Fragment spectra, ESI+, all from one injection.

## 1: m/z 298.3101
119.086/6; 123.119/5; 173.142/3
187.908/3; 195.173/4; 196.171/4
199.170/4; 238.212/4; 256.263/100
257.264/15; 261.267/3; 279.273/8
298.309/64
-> Likely formula C19H39NO ([M+H]+, ion C19H40NO+). A better scan would help confirm this. Estimated probability 0.80. RT = 478 s.
Peak assignments: m/z 298.309 C19H40NO+ precursor; m/z 256.263 C16H34NO+

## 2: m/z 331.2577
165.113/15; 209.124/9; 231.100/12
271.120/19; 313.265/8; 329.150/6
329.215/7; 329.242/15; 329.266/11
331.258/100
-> Composition C20H36NaO2+; not identified further. This ion alone may not settle the call. RT = 476 s

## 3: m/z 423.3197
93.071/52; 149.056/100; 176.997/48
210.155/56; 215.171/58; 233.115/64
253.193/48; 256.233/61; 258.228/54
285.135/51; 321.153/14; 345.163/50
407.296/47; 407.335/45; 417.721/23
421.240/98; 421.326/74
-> Composition C27H44NaO2+; not identified further. This ion alone may not settle the call. Some main peaks are unassigned, so the spectrum may be mixed. RT = 494 s

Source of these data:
Organism or sample type: Homo sapiens
Mass spectrometer: maXis
Preparation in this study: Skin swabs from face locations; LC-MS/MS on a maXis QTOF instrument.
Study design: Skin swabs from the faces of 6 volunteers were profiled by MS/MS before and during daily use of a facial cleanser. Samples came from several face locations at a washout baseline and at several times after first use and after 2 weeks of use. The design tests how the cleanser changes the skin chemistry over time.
Treatment: Colgate facial cleanser
Material: facial skin swab
Time: day 14, 4 hours after use
Study: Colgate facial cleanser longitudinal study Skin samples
Tags: Facial cleanser, skin, temporal
